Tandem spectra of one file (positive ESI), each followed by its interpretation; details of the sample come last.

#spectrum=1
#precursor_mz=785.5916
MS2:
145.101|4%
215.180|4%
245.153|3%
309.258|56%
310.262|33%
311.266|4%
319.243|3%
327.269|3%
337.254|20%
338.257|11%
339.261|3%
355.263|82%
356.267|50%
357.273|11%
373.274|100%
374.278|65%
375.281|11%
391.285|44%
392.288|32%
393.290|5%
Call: Best ion formula, uncertain: C48H81O8+. (p = 0.58). Elutes at 361 s.
Assigned peaks: 391.285 C24H39O4+ | 373.274 C24H37O3+ | 355.263 C24H35O2+ | 337.254 C24H33O+ | 309.258 C23H33+ | 215.180 C16H23+ | 145.101 C11H13+

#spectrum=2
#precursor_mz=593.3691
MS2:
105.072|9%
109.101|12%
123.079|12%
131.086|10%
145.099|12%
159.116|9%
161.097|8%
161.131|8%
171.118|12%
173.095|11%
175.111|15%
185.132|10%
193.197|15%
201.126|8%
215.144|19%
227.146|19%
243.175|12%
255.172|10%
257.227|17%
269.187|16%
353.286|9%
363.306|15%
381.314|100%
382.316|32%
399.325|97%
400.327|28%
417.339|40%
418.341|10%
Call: Best ion formula, uncertain: C33H53O9+. This ion alone may not settle the call. (p = 0.69). Elutes at 378 s.
Assigned peaks: 399.325 C27H43O2+ (loss of C6H10O7) | 381.314 C27H41O+ | 257.227 C19H29+ | 243.175 C17H23O+ | 185.132 C14H17+ | 175.111 C12H15O+ | 159.116 C12H15+ | 131.086 C10H11+ | 109.101 C8H13+

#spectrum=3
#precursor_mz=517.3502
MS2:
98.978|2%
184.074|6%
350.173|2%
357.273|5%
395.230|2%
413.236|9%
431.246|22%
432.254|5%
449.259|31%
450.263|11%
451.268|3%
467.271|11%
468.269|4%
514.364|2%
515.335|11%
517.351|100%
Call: Best ion formula, uncertain: C29H50NaO6+. Elutes at 379 s.

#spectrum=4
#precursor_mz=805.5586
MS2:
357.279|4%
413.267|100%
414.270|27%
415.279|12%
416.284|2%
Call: Tentatively CC(CCC(=O)O)C1CCC2C3C(O)CC4CC(OC(=O)CCC(C)C5CCC6C7C(O)CC8CC(O)CCC8(C)C7CC(O)C56C)CCC4(C)C3CCC12C or a related isomer (C48H78O8, [M+Na]+). This ion alone may not settle the call. (p = 0.51). Elutes at 383 s.
Assigned peaks: 413.267 C24H38NaO4+

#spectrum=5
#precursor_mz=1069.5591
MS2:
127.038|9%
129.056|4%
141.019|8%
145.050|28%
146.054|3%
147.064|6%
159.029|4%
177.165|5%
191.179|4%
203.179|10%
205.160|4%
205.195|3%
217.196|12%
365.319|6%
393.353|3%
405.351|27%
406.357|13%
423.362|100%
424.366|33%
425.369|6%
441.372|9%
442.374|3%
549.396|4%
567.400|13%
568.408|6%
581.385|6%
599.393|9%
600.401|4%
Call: Likely Soyasaponin bg, CC1=C(O)C(=O)CC(OC2CC(C)(C)CC3C4=CCC5C6(C)CCC(OC7OC(C(=O)O)C(O)C(O)C7OC7OC(CO)C(O)C(O)C7OC7OC(C)C(O)C(O)C7O)C(C)(CO)C6CCC5(C)C4(C)CCC23C)O1 or a close isomer (C54H84O21, [M+H]+). (p = 0.72). Elutes at 356 s.
Assigned peaks: 599.393 C36H55O7+ | 441.372 C30H49O2+ | 423.362 C30H47O+ | 405.351 C30H45+ | 365.319 C27H41+ | 217.196 C16H25+ | 203.179 C15H23+ | 159.029 C6H7O5+ | 145.050 C6H9O4+ | 141.019 C6H5O4+
Structure candidates for C54H84O21 [M+H]+, most likely first: Soyasaponin bg, CC1=C(O)C(=O)CC(OC2CC(C)(C)CC3C4=CCC5C6(C)CCC(OC7OC(C(=O)O)C(O)C(O)C7OC7OC(CO)C(O)C(O)C7OC7OC(C)C(O)C(O)C7O)C(C)(CO)C6CCC5(C)C4(C)CCC23C)O1: 72% | none of these: 28%

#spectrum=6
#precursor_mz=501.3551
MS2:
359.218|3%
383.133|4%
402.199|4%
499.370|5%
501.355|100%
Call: Best ion formula, uncertain: C29H50NaO5+. A better scan would help confirm this. Elutes at 421 s.

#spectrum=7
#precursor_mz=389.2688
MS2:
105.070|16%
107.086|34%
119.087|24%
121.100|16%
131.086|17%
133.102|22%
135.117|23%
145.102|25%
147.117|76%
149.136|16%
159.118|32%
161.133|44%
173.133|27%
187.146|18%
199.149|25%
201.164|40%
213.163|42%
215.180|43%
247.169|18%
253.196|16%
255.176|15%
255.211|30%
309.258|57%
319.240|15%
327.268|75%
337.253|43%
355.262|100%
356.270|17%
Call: Ion formula C24H37O4+; adduct and structure open. (p = 0.96). Elutes at 349 s.
Assigned peaks: 327.268 C23H35O+ (loss of CH2O3) | 309.258 C23H33+ (loss of CH4O4) | 255.211 C19H27+ (loss of C5H10O4) | 247.169 C16H23O2+ (loss of C8H14O2) | 215.180 C16H23+ (loss of C8H14O4) | 213.163 C16H21+ (loss of C8H16O4) | 201.164 C15H21+ (loss of C9H16O4) | 199.149 C15H19+ (loss of C9H18O4) | 173.133 C13H17+ | 161.133 C12H17+ | 147.117 C11H15+ | 145.102 C11H13+ | 135.117 C10H15+ | 131.086 C10H11+ | 107.086 C8H11+ | 105.070 C8H9+
Structure candidates, most likely first: 3,12-Diketocholanic acid, CC(CCC(=O)O)C1CCC2C3CCC4CC(=O)CCC4(C)C3CC(=O)C12C as [M+H]+: 6% | 3-alpha-7-beta-12-keto, CC(CCC(=O)O)C1CCC2C3C(O)CC4CC(O)CCC4(C)C3CC(=O)C12C as [M+H-H2O]+: 5% | none of these: 89%

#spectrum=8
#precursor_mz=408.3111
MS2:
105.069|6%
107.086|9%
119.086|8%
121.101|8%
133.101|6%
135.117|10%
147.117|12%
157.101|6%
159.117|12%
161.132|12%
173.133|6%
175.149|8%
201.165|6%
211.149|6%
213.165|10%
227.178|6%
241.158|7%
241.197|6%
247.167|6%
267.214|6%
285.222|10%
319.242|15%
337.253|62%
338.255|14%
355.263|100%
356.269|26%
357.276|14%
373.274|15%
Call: Tentatively 7alpha-hydroxy-3-oxo-5beta-cholan-24-oate, CC(CCC(=O)O)C1CCC2C3C(O)CC4CC(=O)CCC4(C)C3CCC12C or a related isomer (C24H38O4, [M+NH4]+). (p = 0.68). Elutes at 385 s.
Assigned peaks: 373.274 C24H37O3+ (loss of H2O + NH3) | 355.263 C24H35O2+ (loss of 2 H2O + NH3) | 337.253 C24H33O+ (loss of H9NO3) | 319.242 C24H31+ (loss of H11NO4) | 175.149 C13H19+ | 173.133 C13H17+ | 161.132 C12H17+ | 159.117 C12H15+ | 157.101 C12H13+ | 147.117 C11H15+ | 135.117 C10H15+ | 133.101 C10H13+ | 121.101 C9H13+ | 119.086 C9H11+ | 107.086 C8H11+ | 105.069 C8H9+
Structure candidates for C24H38O4 [M+NH4]+, most likely first: 7alpha-hydroxy-3-oxo-5beta-cholan-24-oate, CC(CCC(=O)O)C1CCC2C3C(O)CC4CC(=O)CCC4(C)C3CCC12C: 41% | 12alpha-hydroxy-3-oxo-5beta-cholan-24-oate, CC(CCC(=O)O)C1CCC2C3CCC4CC(=O)CCC4(C)C3CC(O)C12C: 24% | 3beta-Hydroxy-11-oxo-5beta-cholan-24-oic Acid, CC(CCC(=O)O)C1CCC2C3CCC4CC(O)CCC4(C)C3C(=O)CC12C: 6% | CC(CCC(=O)O)C1CCC2C3CC(=O)C4CC(O)CCC4(C)C3CCC12C: 5% | none of these: 24%

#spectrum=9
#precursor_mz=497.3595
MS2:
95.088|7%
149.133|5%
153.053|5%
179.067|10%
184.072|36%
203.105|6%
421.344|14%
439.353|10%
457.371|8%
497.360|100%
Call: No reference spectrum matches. Ranked ion formulas (unconfirmed): C30H50NaO4+, score 0.17. Low-mass fragments fit 149.133 C11H17+. Elutes at 406 s.

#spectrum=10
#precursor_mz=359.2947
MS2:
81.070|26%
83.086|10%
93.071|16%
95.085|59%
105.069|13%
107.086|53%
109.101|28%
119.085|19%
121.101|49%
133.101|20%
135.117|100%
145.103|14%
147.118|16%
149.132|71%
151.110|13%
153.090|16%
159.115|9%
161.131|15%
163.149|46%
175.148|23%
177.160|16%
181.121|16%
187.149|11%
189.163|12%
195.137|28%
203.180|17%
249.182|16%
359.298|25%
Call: [M+H-H2O]+ of C24H40O3; best candidate, uncertain: Lithocholic acid, CC(CCC(=O)O)C1CCC2C3CCC4CC(O)CCC4(C)C3CCC12C. (p = 0.60). Elutes at 436 s.
Assigned peaks: 359.298 C24H39O2+ (precursor) | 203.180 C15H23+ (loss of C9H16O2) | 187.149 C14H19+ (loss of C10H20O2) | 175.148 C13H19+ (loss of C11H20O2) | 163.149 C12H19+ (loss of C12H20O2) | 149.132 C11H17+ | 135.117 C10H15+ | 133.101 C10H13+ | 121.101 C9H13+ | 119.085 C9H11+ | 109.101 C8H13+ | 107.086 C8H11+ | 95.085 C7H11+ | 93.071 C7H9+ | 83.086 C6H11+ | 81.070 C6H9+
Structure candidates for C24H40O3 [M+H-H2O]+, most likely first: Lithocholic acid, CC(CCC(=O)O)C1CCC2C3CCC4CC(O)CCC4(C)C3CCC12C: 60% | CC(CCC(=O)O)C1CCC2C3CCC4CCCC(O)C4(C)C3CCC12C: 4% | 7alpha-Hydroxy-5beta-cholan-24-oic Acid, CC(CCC(=O)O)C1CCC2C3C(O)CC4CCCCC4(C)C3CCC12C: 3% | none of these: 33%

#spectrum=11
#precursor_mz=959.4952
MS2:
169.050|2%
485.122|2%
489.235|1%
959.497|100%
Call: Likely formula C49H76O17 ([M+Na]+, ion C49H76NaO17+). This ion alone may not settle the call. (p = 0.80). Elutes at 416 s.
Assigned peaks: 959.497 C49H76NaO17+ (precursor) | 169.050 C8H9O4+

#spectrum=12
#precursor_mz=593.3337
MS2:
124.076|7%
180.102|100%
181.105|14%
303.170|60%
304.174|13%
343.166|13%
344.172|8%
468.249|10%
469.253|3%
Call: [M+H]+ of C33H44N4O6; best candidate, uncertain: Urobilinogen, CCC1=C(C)C(Cc2[nH]c(Cc3[nH]c(CC4NC(=O)C(C)=C4CC)c(C)c3CCC(=O)O)c(CCC(=O)O)c2C)NC1=O. (p = 0.65). Elutes at 344 s.
Assigned peaks: 468.249 C26H34N3O5+ (loss of C7H11NO) | 343.166 C19H23N2O4+ | 303.170 C17H23N2O3+ | 180.102 C10H14NO2+ | 124.076 C7H10NO+
Structure candidates for C33H44N4O6 [M+H]+, most likely first: Urobilinogen, CCC1=C(C)C(Cc2[nH]c(Cc3[nH]c(CC4NC(=O)C(C)=C4CC)c(C)c3CCC(=O)O)c(CCC(=O)O)c2C)NC1=O: 65% | CCC1=C(C)C(Cc2[nH]c(Cc3[nH]c(CC4NC(=O)C(CC)=C4C)c(C)c3CCC(=O)O)c(CCC(=O)O)c2C)NC1=O: 6% | none of these: 29%

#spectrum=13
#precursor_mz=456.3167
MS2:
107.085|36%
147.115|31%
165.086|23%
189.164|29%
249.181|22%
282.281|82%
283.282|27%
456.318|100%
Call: Best ion formula, uncertain: C27H44NaO4+. What was isolated is the M+1 isotope of that ion. Elutes at 413 s.

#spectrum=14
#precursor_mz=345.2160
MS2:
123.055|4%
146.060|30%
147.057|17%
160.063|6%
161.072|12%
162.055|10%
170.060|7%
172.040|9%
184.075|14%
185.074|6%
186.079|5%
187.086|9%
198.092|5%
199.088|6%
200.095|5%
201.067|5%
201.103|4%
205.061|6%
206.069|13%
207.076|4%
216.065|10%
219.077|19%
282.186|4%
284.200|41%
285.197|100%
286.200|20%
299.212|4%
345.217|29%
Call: Likely formula C20H28N2O3 ([M+H]+, ion C20H29N2O3+). (p = 0.85). Elutes at 343 s.
Assigned peaks: 345.217 C20H29N2O3+ (precursor) | 285.197 C18H25N2O+ (loss of C2H4O2) | 284.200 C19H26NO+ (loss of CH3NO2) | 219.077 C11H11N2O3+ (loss of C9H18) | 216.065 C12H10NO3+ (loss of C8H19N) | 206.069 C10H10N2O3+• | 205.061 C10H9N2O3+ (loss of C10H20) | 199.088 C12H11N2O+ (loss of C8H18O2) | 198.092 C13H12NO+ (loss of C7H17NO2) | 187.086 C11H11N2O+ (loss of C9H18O2) | 184.075 C12H10NO+ (loss of C8H19NO2) | 172.040 C10H6NO2+ (loss of C10H23NO) | 170.060 C11H8NO+ (loss of C9H21NO2) | 162.055 C9H8NO2+ (loss of C11H21NO) | 161.072 C9H9N2O+ (loss of C11H20O2) | 146.060 C9H8NO+ (loss of C11H21NO2) | 123.055 C6H7N2O+

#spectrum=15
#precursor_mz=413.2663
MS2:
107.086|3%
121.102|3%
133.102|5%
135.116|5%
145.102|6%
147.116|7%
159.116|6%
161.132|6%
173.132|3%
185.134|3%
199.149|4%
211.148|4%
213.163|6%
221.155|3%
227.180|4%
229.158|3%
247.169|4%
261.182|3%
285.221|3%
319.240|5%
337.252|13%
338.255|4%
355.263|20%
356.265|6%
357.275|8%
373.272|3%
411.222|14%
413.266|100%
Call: Likely formula C24H38O4 ([M+Na]+, ion C24H38NaO4+). Likely class: Steroids and steroid derivatives. (p = 0.94). Elutes at 384 s.
Assigned peaks: 413.266 C24H38NaO4+ (precursor) | 357.275 C22H38NaO2+ (loss of C2O2) | 355.263 C24H35O2+ (loss of H3NaO2) | 337.252 C24H33O+ (loss of H5NaO3) | 285.221 C20H29O+ (loss of C4H9NaO3) | 261.182 C15H26NaO2+ (loss of C9H12O2) | 247.169 C16H23O2+ (loss of C8H15NaO2) | 227.180 C17H23+ (loss of C7H15NaO4) | 221.155 C14H21O2+ (loss of C10H17NaO2) | 211.148 C16H19+ | 199.149 C15H19+ | 173.132 C13H17+ | 161.132 C12H17+ | 159.116 C12H15+ | 147.116 C11H15+ | 145.102 C11H13+ | 135.116 C10H15+ | 133.102 C10H13+ | 121.102 C9H13+ | 107.086 C8H11+
Structure candidates for C24H38O4 [M+Na]+, most likely first: Apocholic acid, CC(CCC(=O)O)C1CCC2=C3CCC4CC(O)CCC4(C)C3CC(O)C21C: 30% | 3a,7k-chenodeoxy-cholic-acid, CC(CCC(=O)O)C1CCC2C3C(=O)CC4CC(O)CCC4(C)C3CCC12C: 17% | 7alpha,12alpha-Dihydroxy-5beta-chol-3-en-24-oic Acid, CC(CCC(=O)O)C1CCC2C3C(O)CC4C=CCCC4(C)C3CC(O)C12C: 3% | none of these: 50%

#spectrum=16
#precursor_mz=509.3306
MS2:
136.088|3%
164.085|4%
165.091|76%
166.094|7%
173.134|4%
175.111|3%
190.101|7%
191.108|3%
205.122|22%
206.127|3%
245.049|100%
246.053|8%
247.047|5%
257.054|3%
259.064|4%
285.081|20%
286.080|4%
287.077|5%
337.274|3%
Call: Likely formula C29H48O5S ([M+H]+, ion C29H49O5S+). (p = 0.87). Elutes at 419 s.
Assigned peaks: 245.049 C10H13O5S+ | 205.122 C13H17O2+ | 165.091 C10H13O2+
Structure candidates for C29H48O5S [M+H]+, most likely first: Cc1c(C)c2c(c(C)c1OS(=O)(=O)O)CCC(C)(C=CCC(C)CCCC(C)CCCC(C)C)O2 (in silico): 10% | none of these: 90%

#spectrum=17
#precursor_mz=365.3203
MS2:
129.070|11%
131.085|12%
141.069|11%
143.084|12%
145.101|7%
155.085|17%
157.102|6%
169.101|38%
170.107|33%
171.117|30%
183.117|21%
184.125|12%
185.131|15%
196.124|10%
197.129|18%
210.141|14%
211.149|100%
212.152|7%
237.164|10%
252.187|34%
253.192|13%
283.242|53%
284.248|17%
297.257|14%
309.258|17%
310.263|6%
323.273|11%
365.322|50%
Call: Best ion formula, uncertain: C27H41+. (p = 0.75). Elutes at 420 s.
Assigned peaks: 365.322 C27H41+ (precursor) | 323.273 C24H35+ (loss of C3H6) | 309.258 C23H33+ (loss of C4H8) | 297.257 C22H33+ (loss of C5H8) | 283.242 C21H31+ (loss of C6H10) | 252.187 C19H24+• | 237.164 C18H21+ (loss of C9H20) | 211.149 C16H19+ (loss of C11H22) | 210.141 C16H18+• | 196.124 C15H16+• | 184.125 C14H16+• | 183.117 C14H15+ (loss of C13H26) | 171.117 C13H15+ (loss of C14H26) | 169.101 C13H13+ (loss of C14H28) | 157.102 C12H13+ | 155.085 C12H11+ | 145.101 C11H13+ | 131.085 C10H11+ | 129.070 C10H9+
Structure candidates, most likely first: Cc1cc2c(c3c1C(C(C)CCCC(C)C)CC3)CCC1CC(O)CCC21C as [M+H-H2O]+: 9% | Cc1c2c(cc3c1CCC1(C)C3CCC1C(C)CCCC(C)C)C=CCC2 as [M+H]+: 5% | none of these: 86%

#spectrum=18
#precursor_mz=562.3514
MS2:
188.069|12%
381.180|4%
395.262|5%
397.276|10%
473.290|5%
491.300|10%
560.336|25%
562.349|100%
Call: Ion formula C33H49NNaO5+; adduct and structure open. Elutes at 400 s.

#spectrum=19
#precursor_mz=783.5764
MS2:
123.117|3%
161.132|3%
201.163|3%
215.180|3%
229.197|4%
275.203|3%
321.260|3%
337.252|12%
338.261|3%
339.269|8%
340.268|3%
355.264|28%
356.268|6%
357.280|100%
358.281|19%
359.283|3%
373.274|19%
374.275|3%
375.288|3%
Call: Tentatively CC(CCC(=O)O)C1CCC2C3C(O)CC4CC(OC(=O)CCC(C)C5CCC6C7C(O)CC8CC(O)CCC8(C)C7CC(O)C56C)CCC4(C)C3CCC12C or a related isomer (C48H78O8, [M+H]+). (p = 0.52). Elutes at 386 s.
Assigned peaks: 373.274 C24H37O3+ | 357.280 C24H37O2+ | 355.264 C24H35O2+ | 339.269 C24H35O+ | 337.252 C24H33O+
Structure candidates for C48H78O8 [M+H]+, most likely first: CC(CCC(=O)O)C1CCC2C3C(O)CC4CC(OC(=O)CCC(C)C5CCC6C7C(O)CC8CC(O)CCC8(C)C7CC(O)C56C)CCC4(C)C3CCC12C: 38% | CC(CCC(=O)OC1CCC2(C)C(C1)CC(O)C1C2CC(O)C2(C)C(C(C)CCC(=O)O)CCC12)C1CCC2C3CCC4CC(O)CCC4(C)C3CC(O)C12C: 10% | CC(CCC(=O)OC1CCC2(C)C(C1)CC(O)C1C2CC(O)C2(C)C(C(C)CCC(=O)O)CCC12)C1CCC2C3C(O)CC4CC(O)CCC4(C)C3CCC12C: 7% | none of these: 45%

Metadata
Organism: Acinonyx jubatus
Instrument: maXis
Study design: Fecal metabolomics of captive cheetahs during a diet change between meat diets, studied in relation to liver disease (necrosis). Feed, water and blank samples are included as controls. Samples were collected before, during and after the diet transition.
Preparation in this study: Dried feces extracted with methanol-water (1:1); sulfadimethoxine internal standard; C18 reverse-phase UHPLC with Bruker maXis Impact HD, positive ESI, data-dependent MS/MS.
This injection: material: feces; time: DAY 4; method: C18 positive ESI maXis; health: healthy; treatment: diet change to new meat diet
Data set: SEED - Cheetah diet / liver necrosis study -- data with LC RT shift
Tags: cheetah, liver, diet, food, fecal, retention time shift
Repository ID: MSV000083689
